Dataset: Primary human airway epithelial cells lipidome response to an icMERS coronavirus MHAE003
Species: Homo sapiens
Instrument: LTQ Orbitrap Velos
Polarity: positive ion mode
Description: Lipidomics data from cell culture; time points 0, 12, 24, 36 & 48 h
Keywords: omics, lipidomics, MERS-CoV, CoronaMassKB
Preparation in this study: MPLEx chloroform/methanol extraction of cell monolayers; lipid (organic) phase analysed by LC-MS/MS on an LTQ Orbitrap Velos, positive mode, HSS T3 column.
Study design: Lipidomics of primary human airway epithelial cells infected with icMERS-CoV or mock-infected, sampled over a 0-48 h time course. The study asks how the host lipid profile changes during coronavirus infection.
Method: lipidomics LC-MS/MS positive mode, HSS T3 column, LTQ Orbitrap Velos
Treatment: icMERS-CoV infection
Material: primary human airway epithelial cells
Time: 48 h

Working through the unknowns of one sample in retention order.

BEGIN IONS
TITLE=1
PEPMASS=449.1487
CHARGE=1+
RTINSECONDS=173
147.117 3
260.992 14 C5H11O8P2+ (C14H20 lost)
337.023 55 C11H15O8P2+ (C8H16 lost)
393.086 100 C15H23O8P2+ (C4H8 lost)
449.149 28 C19H31O8P2+ precursor
END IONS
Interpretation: Best ion formula, uncertain: C19H31O8P2+. A better scan would help confirm this.
Possible structures for C19H30O8P2 [M+H]+ (probability): 0.32 CC(C)(C)c1ccc(OP2(=O)OCC3(COP(=O)(O)OC3)CO2)c(C(C)(C)C)c1 | 0.68 not listed

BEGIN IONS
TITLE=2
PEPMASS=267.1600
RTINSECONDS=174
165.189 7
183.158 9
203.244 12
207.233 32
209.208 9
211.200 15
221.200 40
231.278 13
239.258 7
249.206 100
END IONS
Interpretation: Best ion formula, uncertain: C15H23O4+. A better scan would help confirm this. Much of the strong signal is not assigned to this ion.

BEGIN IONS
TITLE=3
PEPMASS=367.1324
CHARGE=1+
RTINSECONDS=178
90.055 9 C3H8NO2+
114.037 6 C5H8NS+
116.071 8 C5H10NO2+
160.043 100 C6H10NO2S+
176.071 6 C10H10NO2+ (C7H13NO3S lost)
208.097 8 C11H14NO3+ (C6H9NO2S lost)
217.064 44
220.043 17 C11H10NO2S+ (C6H13NO3 lost)
234.058 9 C12H12NO2S+ (C5H11NO3 lost)
335.106 28 C16H19N2O4S+ (CH4O lost)
END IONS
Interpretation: [M+H]+ of C17H22N2O5S, probably COC(=O)C(NC(=O)Cc1ccccc1)C1NC(C(=O)O)C(C)(C)S1. Likely class: Carboxylic acids and derivatives.
Possible structures for C17H22N2O5S [M+H]+ (probability): 0.72 COC(=O)C(NC(=O)Cc1ccccc1)C1NC(C(=O)O)C(C)(C)S1 | 0.28 not listed

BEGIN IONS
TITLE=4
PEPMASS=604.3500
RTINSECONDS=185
95.086 26 C7H11+
97.101 11 C7H13+
99.044 37 C5H7O2+
109.101 15 C8H13+
111.044 26 C6H7O2+
121.101 11 C9H13+
125.060 13 C7H9O2+
133.086 100 C6H13O3+
155.070 34 C8H11O3+
177.112 15 C8H17O4+
END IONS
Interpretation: Ion C26H54NO14+, likely [M+NH4]+ of C26H50O14; structure open.

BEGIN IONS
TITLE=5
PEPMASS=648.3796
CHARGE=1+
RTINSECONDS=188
99.044 31 C5H7O2+
111.044 21 C6H7O2+
125.060 11 C7H9O2+
131.070 10 C6H11O3+
133.086 100 C6H13O3+
155.070 30 C8H11O3+
173.081 10 C8H13O4+
175.096 6 C8H15O4+
177.112 21 C8H17O4+
199.096 6 C10H15O4+
END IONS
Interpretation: Ion C28H58NO15+, likely [M+NH4]+ of C28H54O15; structure open.

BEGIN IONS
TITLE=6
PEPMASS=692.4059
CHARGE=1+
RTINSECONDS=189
99.044 30 C5H7O2+
111.044 19 C6H7O2+
125.060 8 C7H9O2+
129.055 7 C6H9O3+
131.070 11 C6H11O3+
133.086 100 C6H13O3+
155.070 27 C8H11O3+
173.081 10 C8H13O4+
175.096 7 C8H15O4+
177.112 22 C8H17O4+
END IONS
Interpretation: Best ion formula, uncertain: C30H62NO16+.

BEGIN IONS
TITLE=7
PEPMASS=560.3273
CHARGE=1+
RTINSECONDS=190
99.044 39 C5H7O2+
111.044 26 C6H7O2+
125.060 13 C7H9O2+
131.070 12 C6H11O3+
133.086 100 C6H13O3+
155.070 37 C8H11O3+
173.081 13 C8H13O4+
177.112 21 C8H17O4+
305.159 10 C14H25O7+
543.301 10 C24H47O13+ (NH3 lost)
END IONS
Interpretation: Ion C24H50NO13+, likely [M+NH4]+ of C24H46O13; structure open.

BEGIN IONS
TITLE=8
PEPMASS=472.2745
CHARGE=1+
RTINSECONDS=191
99.044 45 C5H7O2+
111.044 30 C6H7O2+
125.060 12 C7H9O2+
133.086 100 C6H13O3+
155.070 39 C8H11O3+
173.081 27 C8H13O4+
177.112 22 C8H17O4+
217.107 21 C10H17O5+
261.133 34
455.248 35 C20H39O11+ (NH3 lost)
END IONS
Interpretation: Ion C20H42NO11+, likely [M+NH4]+ of C20H38O11; structure open.

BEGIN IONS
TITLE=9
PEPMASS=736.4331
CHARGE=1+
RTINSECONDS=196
99.044 25 C5H7O2+
111.044 19 C6H7O2+
125.060 10 C7H9O2+
131.070 11 C6H11O3+
133.086 100 C6H13O3+
137.060 5 C8H9O2+
155.070 26 C8H11O3+
173.081 9 C8H13O4+
175.096 6 C8H15O4+
177.112 21 C8H17O4+
END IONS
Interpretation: Best ion formula, uncertain: C32H66NO17+.

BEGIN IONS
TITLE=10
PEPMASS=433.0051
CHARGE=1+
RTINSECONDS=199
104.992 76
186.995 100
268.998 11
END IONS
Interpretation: Likely salt cluster ion: C10H15O10Na6+.

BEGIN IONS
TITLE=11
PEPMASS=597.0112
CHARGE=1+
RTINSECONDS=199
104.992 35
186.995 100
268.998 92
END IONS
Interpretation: Likely salt cluster ion: C14H21O14Na8+.

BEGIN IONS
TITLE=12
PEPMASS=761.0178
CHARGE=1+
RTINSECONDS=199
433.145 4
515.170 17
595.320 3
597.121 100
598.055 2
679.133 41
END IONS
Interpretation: Likely salt cluster ion: C18H27O18Na10+. A better scan would help confirm this.

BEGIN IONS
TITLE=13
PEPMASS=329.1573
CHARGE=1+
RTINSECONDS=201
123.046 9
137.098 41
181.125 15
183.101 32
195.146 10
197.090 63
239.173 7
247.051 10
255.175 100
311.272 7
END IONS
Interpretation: Best ion formula, uncertain: C14H26NaO7+. A better scan would help confirm this. Much of the strong signal is not assigned to this ion.

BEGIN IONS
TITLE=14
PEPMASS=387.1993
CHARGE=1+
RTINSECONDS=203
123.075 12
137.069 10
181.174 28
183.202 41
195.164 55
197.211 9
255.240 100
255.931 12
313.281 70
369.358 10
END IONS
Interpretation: Best ion formula, uncertain: C17H32NaO8+. A better scan would help confirm this. Much of the strong signal is not assigned to this ion.

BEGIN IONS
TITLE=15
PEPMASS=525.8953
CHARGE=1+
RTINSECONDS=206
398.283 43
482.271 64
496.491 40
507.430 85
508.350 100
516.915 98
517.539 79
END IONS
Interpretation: Likely inorganic or metal-containing ion. A better scan would help confirm this.

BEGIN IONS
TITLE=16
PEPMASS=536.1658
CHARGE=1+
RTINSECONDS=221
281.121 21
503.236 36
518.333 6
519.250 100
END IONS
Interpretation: Likely siloxane background ion. A better scan would help confirm this.

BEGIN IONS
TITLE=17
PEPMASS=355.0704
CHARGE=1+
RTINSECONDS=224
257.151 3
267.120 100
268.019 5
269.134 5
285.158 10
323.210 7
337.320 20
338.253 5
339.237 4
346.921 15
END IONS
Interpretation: Likely siloxane background ion. A better scan would help confirm this.

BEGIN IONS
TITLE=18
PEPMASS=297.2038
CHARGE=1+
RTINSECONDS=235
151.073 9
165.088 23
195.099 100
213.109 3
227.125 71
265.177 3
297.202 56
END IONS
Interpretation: Tentative formulas, best first: C15H30NaO4+ (92% of fragment height).

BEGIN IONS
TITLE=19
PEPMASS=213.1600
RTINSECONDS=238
96.081 7 C6H10N+ (C5H11NO2 lost)
98.097 21 C6H12N+ (C5H9NO2 lost)
112.112 7 C7H14N+ (C4H7NO2 lost)
114.092 3 C6H12NO+ (C5H9NO lost)
123.117 5 C9H15+ (C2H6N2O2 lost)
138.128 33 C9H16N+ (C2H5NO2 lost)
140.107 7 C8H14NO+ (C3H7NO lost)
153.139 25 C9H17N2+ (C2H4O2 lost)
196.169 6
213.160 100 C11H21N2O2+ precursor
END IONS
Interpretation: Best ion formula, uncertain: C11H21N2O2+.

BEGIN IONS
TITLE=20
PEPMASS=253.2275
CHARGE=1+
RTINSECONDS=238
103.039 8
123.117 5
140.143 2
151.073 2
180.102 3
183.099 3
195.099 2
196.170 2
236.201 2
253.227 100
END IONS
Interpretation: Best ion formula, uncertain: C15H29N2O+. A better scan would help confirm this.

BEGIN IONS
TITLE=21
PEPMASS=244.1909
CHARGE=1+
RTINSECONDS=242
115.039 18 C5H7O3+ (C8H19N lost)
123.081 15 C8H11O+ (C5H15NO2 lost)
132.101 15 C6H14NO2+ (C7H12O lost)
155.081 26
163.148 23 C12H19+ (CH7NO3 lost)
180.174 32 C12H22N+ (CH2O2 + H2O lost)
202.107 33
208.169 23 C13H22NO+ (2 H2O lost)
226.180 100 C13H24NO2+ (H2O lost)
244.194 27
END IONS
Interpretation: Tentatively N-Undecanoylglycine, CCCCCCCCCCC(=O)NCC(=O)O or a related isomer (C13H25NO3, [M+H]+).

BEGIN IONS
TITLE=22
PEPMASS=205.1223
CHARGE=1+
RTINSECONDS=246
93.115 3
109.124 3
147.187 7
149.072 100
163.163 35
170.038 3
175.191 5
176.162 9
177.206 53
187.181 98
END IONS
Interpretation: Best ion formula, uncertain: C13H17O2+. A better scan would help confirm this. Much of the strong signal is not assigned to this ion.

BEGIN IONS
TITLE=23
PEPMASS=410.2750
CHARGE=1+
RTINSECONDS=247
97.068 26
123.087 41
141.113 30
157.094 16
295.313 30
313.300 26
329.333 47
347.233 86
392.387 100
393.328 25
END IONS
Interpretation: Best ion formula, uncertain: C19H40NO8+. A better scan would help confirm this. Much of the strong signal is not assigned to this ion.

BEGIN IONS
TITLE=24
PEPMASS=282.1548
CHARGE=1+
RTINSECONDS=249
133.050 46 C5H9O4+ (C6H15NO3 lost)
133.086 28 C6H13O3+ (C5H11NO4 lost)
177.076 32 C7H13O5+ (C4H11NO2 lost)
177.112 27 C8H17O4+ (C3H7NO3 lost)
221.102 3
221.150 3
222.155 3
264.207 3
265.128 100 C11H21O7+ (NH3 lost)
282.153 11 C11H24NO7+ precursor
END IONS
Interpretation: Tentatively 1,3,6,9,12,15-hexaoxacycloheptadecan-2-one, O=C1OCCOCCOCCOCCOCCO1 (C11H20O7, [M+NH4]+). Likely class: Organic carbonic acids and derivatives.
Possible structures for C11H20O7 [M+NH4]+ (probability): 0.69 1,3,6,9,12,15-hexaoxacycloheptadecan-2-one, O=C1OCCOCCOCCOCCOCCO1 | 0.03 1,3,6,9,12,15-hexaoxacycloheptadecan-4-one, O=C1COCCOCCOCCOCCOCO1 | 0.28 not listed

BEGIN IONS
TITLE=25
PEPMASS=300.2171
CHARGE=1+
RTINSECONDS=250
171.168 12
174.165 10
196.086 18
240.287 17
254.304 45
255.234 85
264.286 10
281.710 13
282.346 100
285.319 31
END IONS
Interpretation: Best ion formula, uncertain: C16H30NO4+. A better scan would help confirm this. Much of the strong signal is not assigned to this ion.

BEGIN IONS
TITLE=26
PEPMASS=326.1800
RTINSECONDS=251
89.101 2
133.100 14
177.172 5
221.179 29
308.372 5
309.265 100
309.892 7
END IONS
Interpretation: The ion is C13H28NO8+. A better scan would help confirm this. Much of the strong signal is not assigned to this ion.

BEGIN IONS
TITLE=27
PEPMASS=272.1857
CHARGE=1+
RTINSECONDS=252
115.038 31 C5H7O3+ (C9H19NO lost)
123.117 87 C9H15+ (C5H11NO4 lost)
124.120 100
137.127 20
138.127 74 C9H16N+ (C5H10O4 lost)
140.143 38 C9H18N+ (C5H8O4 lost)
141.146 73
156.138 45 C9H18NO+ (C5H8O3 lost)
255.206 30
END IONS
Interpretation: Best ion formula, uncertain: C14H26NO4+. A better scan would help confirm this.

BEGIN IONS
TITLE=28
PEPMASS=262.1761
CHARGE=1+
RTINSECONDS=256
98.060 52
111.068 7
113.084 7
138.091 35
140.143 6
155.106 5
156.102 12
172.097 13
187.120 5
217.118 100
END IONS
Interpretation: Mass differences fit C2H7N to 217.118. Fragments with one fitting formula: 140.143 C9H18N+. Tentative formulas, best first: C11H24N3O4+ (98% of fragment height).

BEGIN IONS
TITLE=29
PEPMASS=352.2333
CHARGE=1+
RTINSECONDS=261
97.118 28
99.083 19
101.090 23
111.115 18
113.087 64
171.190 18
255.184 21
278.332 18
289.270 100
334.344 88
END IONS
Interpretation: The ion is C16H34NO7+. A better scan would help confirm this. Much of the strong signal is not assigned to this ion.

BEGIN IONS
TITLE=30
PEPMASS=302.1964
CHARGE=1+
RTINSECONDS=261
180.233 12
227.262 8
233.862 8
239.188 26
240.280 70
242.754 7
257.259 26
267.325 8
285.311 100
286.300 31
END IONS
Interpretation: Best ion formula, uncertain: C15H28NO5+. A better scan would help confirm this. Much of the strong signal is not assigned to this ion.
